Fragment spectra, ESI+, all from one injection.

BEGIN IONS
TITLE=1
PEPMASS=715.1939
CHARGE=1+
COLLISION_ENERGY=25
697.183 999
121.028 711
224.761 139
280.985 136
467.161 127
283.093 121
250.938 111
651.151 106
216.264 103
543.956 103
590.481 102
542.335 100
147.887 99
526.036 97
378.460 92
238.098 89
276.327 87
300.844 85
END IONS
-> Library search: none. No formula scored well. RT 13.2 min.

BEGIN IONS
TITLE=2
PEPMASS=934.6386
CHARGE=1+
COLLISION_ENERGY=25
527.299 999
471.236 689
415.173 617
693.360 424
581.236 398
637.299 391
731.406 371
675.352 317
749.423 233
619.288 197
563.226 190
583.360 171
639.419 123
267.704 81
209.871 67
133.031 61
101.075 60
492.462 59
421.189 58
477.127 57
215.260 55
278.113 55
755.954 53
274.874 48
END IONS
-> [M+NH4]+ of C56H84O10; best candidate, uncertain: CC(C)(C)c1cc(CCC(=O)OCC(CO)(COC(=O)CCc2cc(C(C)(C)C)c(O)c(C(C)(C)C)c2)COC(=O)CCc2cc(C(C)(C)C)c(O)c(C(C)(C)C)c2)cc(C(C)(C)C)c1O. RT 14.8 min.
Structure candidates for C56H84O10 [M+NH4]+, most likely first: CC(C)(C)c1cc(CCC(=O)OCC(CO)(COC(=O)CCc2cc(C(C)(C)C)c(O)c(C(C)(C)C)c2)COC(=O)CCc2cc(C(C)(C)C)c(O)c(C(C)(C)C)c2)cc(C(C)(C)C)c1O, p=66%; something else, p=34%
Fragment ions: 415.173: C23H27O7+; 471.236: C27H35O7+; 527.299: C31H43O7+; 581.236: C32H37O10+; 583.360: C35H51O7+; 637.299: C36H45O10+; 693.360: C40H53O10+; 749.423: C44H61O10+ loss of C12H27N

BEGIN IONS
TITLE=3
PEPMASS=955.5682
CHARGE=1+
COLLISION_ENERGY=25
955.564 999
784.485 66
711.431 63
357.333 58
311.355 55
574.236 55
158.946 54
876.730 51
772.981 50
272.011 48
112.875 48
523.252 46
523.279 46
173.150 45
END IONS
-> Best ion formula, uncertain: C56H84KO10+. Another ion of the same compound would help confirm this. RT 14.9 min.

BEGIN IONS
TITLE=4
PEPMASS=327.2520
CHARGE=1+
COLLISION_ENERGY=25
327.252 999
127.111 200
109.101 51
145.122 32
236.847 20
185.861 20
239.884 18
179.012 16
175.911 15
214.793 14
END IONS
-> Best ion formula, uncertain: C19H35O4+. RT 15.3 min.
Fragment ions: 109.101: C8H13+; 127.111: C8H15O+; 145.122: C8H17O2+ loss of C11H18O2; 327.252: C19H35O4+ precursor

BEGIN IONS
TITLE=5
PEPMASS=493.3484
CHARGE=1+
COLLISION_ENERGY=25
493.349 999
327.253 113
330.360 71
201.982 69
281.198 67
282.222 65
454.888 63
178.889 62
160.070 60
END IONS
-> Best ion formula, uncertain: C27H50NaO6+. A better scan would help confirm this. RT 15.3 min.

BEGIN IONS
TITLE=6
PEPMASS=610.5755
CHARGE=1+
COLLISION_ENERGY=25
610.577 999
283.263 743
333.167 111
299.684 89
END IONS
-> The ion is C38H76NO4+. RT 15.8 min.

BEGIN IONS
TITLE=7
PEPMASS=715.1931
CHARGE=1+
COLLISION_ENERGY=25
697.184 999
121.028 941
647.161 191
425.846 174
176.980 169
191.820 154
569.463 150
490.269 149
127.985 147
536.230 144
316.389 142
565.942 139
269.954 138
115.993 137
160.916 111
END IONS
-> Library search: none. No formula scored well. RT 16.0 min.

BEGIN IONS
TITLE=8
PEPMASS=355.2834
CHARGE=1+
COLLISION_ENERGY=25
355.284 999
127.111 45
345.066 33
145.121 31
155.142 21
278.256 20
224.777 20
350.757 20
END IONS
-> Best ion formula, uncertain: C21H39O4+. RT 16.7 min.
Fragment ions: 127.111: C8H15O+; 145.121: C8H17O2+; 155.142: C10H19O+; 355.284: C21H39O4+ precursor

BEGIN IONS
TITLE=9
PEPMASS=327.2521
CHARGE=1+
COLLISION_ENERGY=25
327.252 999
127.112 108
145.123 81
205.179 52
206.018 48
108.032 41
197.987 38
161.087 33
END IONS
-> Best ion formula, uncertain: C19H35O4+. RT 16.7 min.

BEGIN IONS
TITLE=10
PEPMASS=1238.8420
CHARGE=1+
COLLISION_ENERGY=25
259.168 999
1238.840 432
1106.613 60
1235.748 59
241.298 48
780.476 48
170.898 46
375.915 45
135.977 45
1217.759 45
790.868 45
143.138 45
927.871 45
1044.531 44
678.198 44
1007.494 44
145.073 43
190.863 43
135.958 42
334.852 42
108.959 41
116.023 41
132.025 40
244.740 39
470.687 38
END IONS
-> Best ion formula, uncertain: C63H113N11NaO12+. RT 17.2 min.
Structure candidates for C63H113N11O12 [M+Na]+, most likely first: Alisporivir, CC=CCC(C)C(O)C1C(=O)NC(CC)C(=O)N(C)C(C)C(=O)N(CC)C(C(C)C)C(=O)NC(C(C)C)C(=O)N(C)C(CC(C)C)C(=O)NC(C)C(=O)NC(C)C(=O)N(C)C(CC(C)C)C(=O)N(C)C(CC(C)C)C(=O)N(C)C(C(C)C)C(=O)N1C, p=38%; CC=CCC(C)C(O)C1C(=O)NC(CC)C(=O)N(C)C(C)C(=O)N(C)C(CC(C)C)C(=O)NC(C(C)C)C(=O)N(C)C(CC(C)C)C(=O)NC(C)C(=O)NC(C)C(=O)N(C)C(CC(C)C)C(=O)N(C)C(CC(C)C)C(=O)N(C)C(C(C)C)C(=O)N1C, p=4%; something else, p=58%
Fragment ions: 132.025: C2H7NNaO4+; 145.073: C7H10N2Na+; 259.168: C17H23O2+; 1238.840: C63H113N11NaO12+ precursor

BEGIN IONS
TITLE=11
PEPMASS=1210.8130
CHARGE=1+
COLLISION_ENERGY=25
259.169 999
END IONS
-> Likely formula C61H109N11O12 ([M+Na]+, ion C61H109N11NaO12+). A better scan would help confirm this. RT 17.3 min.
Structure candidates for C61H109N11O12 [M+Na]+, most likely first: Cyclosporin B, CC=CCC(C)C(O)C1C(=O)NC(C)C(=O)N(C)CC(=O)N(C)C(CC(C)C)C(=O)NC(C(C)C)C(=O)N(C)C(CC(C)C)C(=O)NC(C)C(=O)NC(C)C(=O)N(C)C(CC(C)C)C(=O)N(C)C(CC(C)C)C(=O)N(C)C(C(C)C)C(=O)N1C, p=8%; Cyclosporin E, CC=CCC(C)C(O)C1C(=O)NC(CC)C(=O)N(C)CC(=O)N(C)C(CC(C)C)C(=O)NC(C(C)C)C(=O)N(C)C(CC(C)C)C(=O)NC(C)C(=O)NC(C)C(=O)N(C)C(CC(C)C)C(=O)N(C)C(CC(C)C)C(=O)NC(C(C)C)C(=O)N1C, p=6%; CC=CCC(C)C(O)C1C(=O)NC(CC)C(=O)N(C)CC(=O)N(C)C(C(C)C)C(=O)NC(C(C)C)C(=O)N(C)C(CC(C)C)C(=O)NC(C)C(=O)NC(C)C(=O)N(C)C(CC(C)C)C(=O)N(C)C(CC(C)C)C(=O)N(C)C(C(C)C)C(=O)N1C, p=4%; cyclosporin A metabolite M21, CC=CCC(C)C(O)C1C(=O)NC(CC)C(=O)N(C)CC(=O)NC(CC(C)C)C(=O)NC(C(C)C)C(=O)N(C)C(CC(C)C)C(=O)NC(C)C(=O)NC(C)C(=O)N(C)C(CC(C)C)C(=O)N(C)C(CC(C)C)C(=O)N(C)C(C(C)C)C(=O)N1C, p=4%; CC=CC(C)C(O)C1C(=O)NC(CC)C(=O)N(C)CC(=O)N(C)C(CC(C)C)C(=O)NC(C(C)C)C(=O)N(C)C(CC(C)C)C(=O)NC(C)C(=O)NC(C)C(=O)N(C)C(CC(C)C)C(=O)N(C)C(CC(C)C)C(=O)N(C)C(C(C)C)C(=O)N1C, p=3%; something else, p=75%
Fragment ions: 259.169: C17H23O2+

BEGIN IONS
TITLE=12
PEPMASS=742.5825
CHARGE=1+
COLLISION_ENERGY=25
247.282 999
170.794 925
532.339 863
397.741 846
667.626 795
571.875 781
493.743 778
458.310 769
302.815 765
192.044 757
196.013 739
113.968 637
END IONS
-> Best ion formula, uncertain: C42H80NO9+. Another ion of the same compound would help confirm this. Much of the strong signal is not assigned to this ion. RT 17.7 min.

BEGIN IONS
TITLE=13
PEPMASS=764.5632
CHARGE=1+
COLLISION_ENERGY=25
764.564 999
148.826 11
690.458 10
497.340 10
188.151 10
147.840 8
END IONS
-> Best ion formula, uncertain: C42H79NNaO9+. Another ion of the same compound would help confirm this. RT 17.8 min.

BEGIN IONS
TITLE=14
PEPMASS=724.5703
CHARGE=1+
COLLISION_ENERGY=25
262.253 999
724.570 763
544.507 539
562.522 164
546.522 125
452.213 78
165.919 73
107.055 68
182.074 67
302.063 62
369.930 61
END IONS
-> The ion is C42H78NO8+. RT 17.8 min.

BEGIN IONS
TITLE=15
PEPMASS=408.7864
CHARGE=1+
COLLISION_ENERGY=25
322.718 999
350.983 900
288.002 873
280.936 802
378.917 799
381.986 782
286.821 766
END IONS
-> Reads as inorganic or metal-containing ion. RT 17.9 min.

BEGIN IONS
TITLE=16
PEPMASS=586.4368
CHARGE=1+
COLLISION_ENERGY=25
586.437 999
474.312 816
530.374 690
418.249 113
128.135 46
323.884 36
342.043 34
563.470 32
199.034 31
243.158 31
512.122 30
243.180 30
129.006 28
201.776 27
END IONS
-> Likely formula C36H60NO3P ([M+H]+, ion C36H61NO3P+). Class: Benzene and substituted derivatives. A better scan would help confirm this. RT 17.9 min.
Structure candidates for C36H60NO3P [M+H]+, most likely first: CCCCN(CCCC)P(=O)(Oc1ccc(C(C)(C)C)cc1C(C)(C)C)Oc1ccc(C(C)(C)C)cc1C(C)(C)C (in silico), p=9%; CC(C)(C)c1cc(C(C)(C)C)c(OP(N)(=O)Oc2c(C(C)(C)C)cc(C(C)(C)C)cc2C(C)(C)C)c(C(C)(C)C)c1 (in silico), p=3%; something else, p=88%
Fragment ions: 418.249: C24H37NO3P+ loss of C12H24; 474.312: C28H45NO3P+ loss of C8H16; 530.374: C32H53NO3P+ loss of C4H8; 586.437: C36H61NO3P+ precursor

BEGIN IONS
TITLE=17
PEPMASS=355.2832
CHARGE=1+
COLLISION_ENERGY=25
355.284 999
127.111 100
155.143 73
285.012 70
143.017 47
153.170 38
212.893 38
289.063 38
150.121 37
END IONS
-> Best ion formula, uncertain: C21H39O4+. RT 18.0 min.

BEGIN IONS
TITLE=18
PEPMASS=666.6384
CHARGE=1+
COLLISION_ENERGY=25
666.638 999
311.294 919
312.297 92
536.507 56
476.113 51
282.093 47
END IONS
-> The ion is C42H84NO4+. RT 18.2 min.

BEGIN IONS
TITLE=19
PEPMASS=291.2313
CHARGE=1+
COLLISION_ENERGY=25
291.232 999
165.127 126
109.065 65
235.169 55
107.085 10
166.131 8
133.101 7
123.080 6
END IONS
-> Likely formula C19H30O2 ([M+H]+, ion C19H31O2+). RT 18.6 min.
Fragment ions: 107.085: C8H11+ loss of C11H20O2; 109.065: C7H9O+ loss of C12H22O; 123.080: C8H11O+ loss of C11H20O; 133.101: C10H13+ loss of C9H18O2; 165.127: C11H17O+ loss of C8H14O; 291.232: C19H31O2+ precursor

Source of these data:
Organism: Hevea collina
MS platform: Thermo LTQ XL
Study design: Latex lipidomes of six Hevea species and varieties were compared to find lipid differences that may underlie latex properties. H. brasiliensis was compared with related Hevea species, using three biological replicates per sample.
Method: positive mode, reversed phase C18
Material: latex
This injection: species: H. collina; chromatography: Reversed phase; CERI L-column3 C18 Metal-Free column (100 x 2mm, 2µm)
Project: Comprehensive lipidomic analysis of six Hevea species and varieties related to latex biosynthesis
Accession: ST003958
